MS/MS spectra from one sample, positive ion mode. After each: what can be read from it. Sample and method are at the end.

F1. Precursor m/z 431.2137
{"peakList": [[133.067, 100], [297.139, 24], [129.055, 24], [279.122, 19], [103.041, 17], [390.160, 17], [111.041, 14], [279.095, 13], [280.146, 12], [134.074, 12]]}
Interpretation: Ion C24H31O7+, likely [M+H]+ of C24H30O7; structure open. A better scan would help confirm this. tR 4.9 min.
Fragment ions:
- 279.122 C15H19O5+
- 133.067 C9H9O+
- 129.055 C6H9O3+
- 103.041 C4H7O3+

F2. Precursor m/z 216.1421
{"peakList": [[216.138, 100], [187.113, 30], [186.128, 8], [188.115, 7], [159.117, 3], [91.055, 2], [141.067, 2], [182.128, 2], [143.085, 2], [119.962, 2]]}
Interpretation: Ion C14H18NO+, likely [M+H]+ of C14H17NO; structure open. tR 5.2 min.
Fragment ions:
- 216.138 precursor
- 187.113 C13H15O+ loss of CH3N
- 186.128 C13H16N+ loss of CH2O
- 159.117 C12H15+ loss of C2H3NO
- 143.085 C11H11+ loss of C3H7NO
- 91.055 C7H7+

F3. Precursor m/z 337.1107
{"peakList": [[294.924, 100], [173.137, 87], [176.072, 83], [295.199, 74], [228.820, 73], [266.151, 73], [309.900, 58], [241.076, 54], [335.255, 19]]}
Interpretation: Ion formula probably C18H18NaO5+. This ion alone may not settle the call. tR 5.2 min.

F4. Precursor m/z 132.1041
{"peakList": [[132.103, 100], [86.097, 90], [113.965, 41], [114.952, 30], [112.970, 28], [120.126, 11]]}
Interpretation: Ion formula probably C6H14NO2+. tR 5.3 min.

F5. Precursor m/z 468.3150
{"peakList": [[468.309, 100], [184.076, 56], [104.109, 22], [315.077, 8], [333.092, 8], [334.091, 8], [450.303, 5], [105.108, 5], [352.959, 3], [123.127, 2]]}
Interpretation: Ion formula probably C22H47NO7P+. Likely class: Glycerophospholipids. tR 5.4 min.
Fragment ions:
- 468.309 precursor
- 450.303 C22H45NO6P+ loss of H2O
- 104.109 C5H14NO+

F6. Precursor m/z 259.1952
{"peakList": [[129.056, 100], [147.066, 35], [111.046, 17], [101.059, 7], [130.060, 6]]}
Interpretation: Ion C14H27O4+, likely [M+H]+ of C14H26O4; structure open. A better scan would help confirm this. tR 5.4 min.
Fragment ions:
- 147.066 C6H11O4+
- 129.056 C6H9O3+
- 111.046 C6H7O2+
- 101.059 C5H9O2+

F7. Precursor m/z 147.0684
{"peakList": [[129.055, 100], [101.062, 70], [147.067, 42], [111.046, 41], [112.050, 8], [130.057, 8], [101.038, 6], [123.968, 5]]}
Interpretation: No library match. No formula scored well. Neutral losses: CH2O2 to 101.062. Small ions: 101.062 C5H9O2+. tR 5.4 min.

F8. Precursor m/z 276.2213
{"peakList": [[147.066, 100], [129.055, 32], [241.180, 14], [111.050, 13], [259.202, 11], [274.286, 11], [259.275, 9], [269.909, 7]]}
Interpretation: Tentatively Mono(2-ethylhexyl) adipate, CCCCC(CC)COC(=O)CCCCC(=O)O or a related isomer (C14H26O4, [M+NH4]+). tR 5.5 min.
Ranked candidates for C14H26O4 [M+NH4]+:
- 0.25 Mono(2-ethylhexyl) adipate, CCCCC(CC)COC(=O)CCCCC(=O)O
- 0.75 none of these
Fragment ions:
- 241.180 C14H25O3+ loss of H2O + NH3
- 147.066 C6H11O4+
- 129.055 C6H9O3+

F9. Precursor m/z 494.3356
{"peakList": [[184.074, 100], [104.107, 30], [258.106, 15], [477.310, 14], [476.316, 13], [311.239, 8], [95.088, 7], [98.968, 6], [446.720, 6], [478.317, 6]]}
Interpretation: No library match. Formula candidates: C28H48NO4S+ 0.21; C30H44N3O3+ 0.19. Neutral losses: NH3 to 477.310. Small ions: 104.107 C5H14NO+. Commonly read as 104.107 (choline), though other structures fit. tR 5.6 min.

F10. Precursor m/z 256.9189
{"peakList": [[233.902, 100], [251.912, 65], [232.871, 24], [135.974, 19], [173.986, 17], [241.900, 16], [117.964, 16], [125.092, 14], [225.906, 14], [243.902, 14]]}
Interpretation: Reads as inorganic or metal-containing ion. A better scan would help confirm this. tR 5.6 min.

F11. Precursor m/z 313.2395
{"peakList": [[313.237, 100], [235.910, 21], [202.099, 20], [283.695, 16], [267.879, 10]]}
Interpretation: Ion formula probably C18H33O4+. tR 5.8 min.

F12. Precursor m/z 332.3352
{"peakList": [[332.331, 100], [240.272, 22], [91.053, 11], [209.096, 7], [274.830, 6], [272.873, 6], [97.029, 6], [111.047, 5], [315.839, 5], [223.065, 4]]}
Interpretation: [M]+ of C23H42N; probably Benzyl-dimethyl-tetradecylammonium, CCCCCCCCCCCCCC[N+](C)(C)Cc1ccccc1 or a near isomer. tR 5.8 min.

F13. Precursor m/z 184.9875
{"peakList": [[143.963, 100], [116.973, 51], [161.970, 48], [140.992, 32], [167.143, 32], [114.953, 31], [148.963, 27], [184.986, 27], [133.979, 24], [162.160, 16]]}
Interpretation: Reads as inorganic or metal-containing ion. A better scan would help confirm this. tR 5.9 min.

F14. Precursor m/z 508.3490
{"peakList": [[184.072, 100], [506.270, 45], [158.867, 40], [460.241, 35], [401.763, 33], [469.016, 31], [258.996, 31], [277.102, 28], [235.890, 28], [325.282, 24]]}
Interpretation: Ion formula probably C25H51NO7P+. A better scan would help confirm this. tR 5.9 min.

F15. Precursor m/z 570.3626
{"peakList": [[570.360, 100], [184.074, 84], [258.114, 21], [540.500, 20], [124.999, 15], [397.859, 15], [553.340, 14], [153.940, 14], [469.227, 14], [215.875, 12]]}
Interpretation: A weak lead: LPC 22:5, C30H52NO7P, [M+H]+. tR 5.9 min.

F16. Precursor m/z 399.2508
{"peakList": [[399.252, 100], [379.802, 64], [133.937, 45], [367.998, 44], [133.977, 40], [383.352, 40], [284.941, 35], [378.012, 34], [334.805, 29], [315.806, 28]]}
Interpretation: Ion formula probably C18H40O7P+. A better scan would help confirm this. Some main peaks are unassigned, so the spectrum may be mixed. tR 6.0 min.

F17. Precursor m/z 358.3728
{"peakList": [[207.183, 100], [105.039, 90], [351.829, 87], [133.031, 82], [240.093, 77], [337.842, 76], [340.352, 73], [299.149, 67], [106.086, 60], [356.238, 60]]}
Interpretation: Ion formula probably C22H48NO2+. A better scan would help confirm this. tR 6.0 min.

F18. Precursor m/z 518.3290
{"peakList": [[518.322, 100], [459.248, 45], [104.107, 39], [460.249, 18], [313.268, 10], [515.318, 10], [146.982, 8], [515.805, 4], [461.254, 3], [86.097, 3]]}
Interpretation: Likely the lipid LPC 16:0 (C24H50NO7P, [M+Na]+). tR 6.0 min.
Fragment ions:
- 518.322 precursor
- 459.248 C21H41NaO7P+ loss of C3H9N
- 146.982 C2H5NaO4P+
- 104.107 C5H14NO+
- 86.097 C5H12N+

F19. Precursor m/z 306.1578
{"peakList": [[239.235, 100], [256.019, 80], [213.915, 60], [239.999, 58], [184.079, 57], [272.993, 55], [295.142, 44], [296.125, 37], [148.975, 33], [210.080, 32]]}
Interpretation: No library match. No formula scored well. tR 6.0 min.

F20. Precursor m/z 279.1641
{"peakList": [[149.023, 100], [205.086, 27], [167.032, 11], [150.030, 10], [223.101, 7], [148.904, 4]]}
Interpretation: Ion C16H23O4+, likely [M+H]+ of C16H22O4; structure open. Likely class: Benzene and substituted derivatives. A better scan would help confirm this. tR 6.0 min.
Ranked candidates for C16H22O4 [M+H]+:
- 0.10 Dibutyl phthalate, CCCCOC(=O)c1ccccc1C(=O)OCCCC
- 0.90 none of these
Fragment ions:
- 205.086 C12H13O3+ loss of C4H10O
- 149.023 C8H5O3+

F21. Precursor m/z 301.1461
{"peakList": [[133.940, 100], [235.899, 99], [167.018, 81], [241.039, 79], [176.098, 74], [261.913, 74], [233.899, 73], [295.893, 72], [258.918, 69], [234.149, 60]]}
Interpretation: Ion formula probably C16H22NaO4+. This ion alone may not settle the call. Some main peaks are unassigned, so the spectrum may be mixed. tR 6.1 min.

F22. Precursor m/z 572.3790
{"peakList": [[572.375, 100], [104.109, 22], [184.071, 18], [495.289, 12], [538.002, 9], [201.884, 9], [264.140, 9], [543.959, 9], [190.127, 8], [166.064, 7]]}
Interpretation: Ion formula C30H55NO7P+; adduct and structure open. A better scan would help confirm this. tR 6.2 min.

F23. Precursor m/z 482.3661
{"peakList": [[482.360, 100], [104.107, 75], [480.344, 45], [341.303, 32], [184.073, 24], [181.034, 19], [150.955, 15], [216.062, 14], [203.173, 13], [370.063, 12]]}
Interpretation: Ion formula C24H53NO6P+; adduct and structure open. A better scan would help confirm this. tR 6.3 min.

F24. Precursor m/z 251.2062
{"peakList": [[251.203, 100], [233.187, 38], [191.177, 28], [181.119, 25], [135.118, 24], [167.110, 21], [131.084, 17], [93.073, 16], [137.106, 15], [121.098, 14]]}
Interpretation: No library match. No formula scored well. tR 6.3 min.

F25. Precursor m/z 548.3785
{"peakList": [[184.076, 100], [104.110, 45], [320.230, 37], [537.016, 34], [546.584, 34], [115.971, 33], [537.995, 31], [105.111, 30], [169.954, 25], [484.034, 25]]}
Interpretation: Ion formula probably C28H55NO7P+. A better scan would help confirm this. Some main peaks are unassigned, so the spectrum may be mixed. tR 6.4 min.

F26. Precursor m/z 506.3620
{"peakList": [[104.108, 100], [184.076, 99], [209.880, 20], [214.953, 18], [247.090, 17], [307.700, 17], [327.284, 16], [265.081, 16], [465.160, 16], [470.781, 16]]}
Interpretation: Ion C26H53NO6P+, likely [M+H]+ of C26H52NO6P; structure open. Likely class: Glycerophospholipids. tR 6.4 min.
Fragment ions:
- 104.108 C5H14NO+

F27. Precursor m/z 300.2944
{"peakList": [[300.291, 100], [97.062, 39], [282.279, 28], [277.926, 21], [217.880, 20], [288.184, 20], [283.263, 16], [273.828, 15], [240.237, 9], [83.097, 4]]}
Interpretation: Ion formula probably C18H38NO2+. tR 6.7 min.

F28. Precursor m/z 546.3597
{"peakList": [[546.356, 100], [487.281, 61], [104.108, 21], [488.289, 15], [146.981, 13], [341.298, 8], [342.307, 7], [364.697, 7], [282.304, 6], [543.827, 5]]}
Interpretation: A weak lead: LPC 18:0, C26H54NO7P, [M+Na]+. A better scan would help confirm this. tR 6.7 min.
Fragment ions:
- 487.281 C23H45NaO7P+ loss of C3H9N
- 146.981 C2H5NaO4P+
- 104.108 C5H14NO+

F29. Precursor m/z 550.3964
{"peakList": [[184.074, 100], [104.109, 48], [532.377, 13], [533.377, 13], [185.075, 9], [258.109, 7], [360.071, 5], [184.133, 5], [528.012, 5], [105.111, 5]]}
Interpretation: A weak lead: LPC 20:1, C28H56NO7P, [M+H]+. A better scan would help confirm this. tR 6.8 min.
Fragment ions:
- 532.377 C28H55NO6P+ loss of H2O
- 258.109 C8H21NO6P+
- 184.133 C10H18NO2+
- 184.074 C5H15NO4P+
- 104.109 C5H14NO+

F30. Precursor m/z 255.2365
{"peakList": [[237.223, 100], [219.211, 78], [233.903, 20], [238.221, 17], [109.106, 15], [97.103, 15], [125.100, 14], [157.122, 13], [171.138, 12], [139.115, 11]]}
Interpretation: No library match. Formula candidates: C16H31O2+ 0.73. Under C16H31O2+: fragments: 237.223 C16H29O+, 219.211 C16H27+, 171.138 C10H19O2+, 157.122 C9H17O2+, 97.103 C7H13+. Neutral losses: H2O to 237.223. tR 6.9 min.

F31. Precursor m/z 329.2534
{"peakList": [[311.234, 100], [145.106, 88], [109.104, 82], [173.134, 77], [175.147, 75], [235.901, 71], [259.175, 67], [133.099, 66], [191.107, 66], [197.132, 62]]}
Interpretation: Ion formula probably C22H33O2+. A better scan would help confirm this. tR 6.9 min.

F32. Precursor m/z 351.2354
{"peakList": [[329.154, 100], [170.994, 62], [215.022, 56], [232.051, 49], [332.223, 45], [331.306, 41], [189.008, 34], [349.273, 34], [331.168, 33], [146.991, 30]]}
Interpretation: Ion formula probably C22H32NaO2+. This ion alone may not settle the call. tR 6.9 min.

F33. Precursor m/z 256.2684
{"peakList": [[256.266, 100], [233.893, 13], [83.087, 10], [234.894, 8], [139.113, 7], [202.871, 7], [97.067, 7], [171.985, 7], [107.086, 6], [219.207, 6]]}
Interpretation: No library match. No formula scored well. tR 7.0 min.

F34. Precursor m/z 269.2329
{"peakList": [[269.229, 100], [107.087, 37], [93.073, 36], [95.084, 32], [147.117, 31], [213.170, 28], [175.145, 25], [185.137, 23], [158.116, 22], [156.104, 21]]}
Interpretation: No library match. No formula scored well. Neutral losses: C4H8 to 213.170. tR 7.0 min.

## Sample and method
Sample origin: Homo sapiens
MS platform: maXis
Preparation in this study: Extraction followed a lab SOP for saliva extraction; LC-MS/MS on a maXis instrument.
Study design: Cultures of human cells and their media were analysed by LC-MS on a maXis instrument.
Material: cell culture
Method: maXis
Project: Human cell cultures
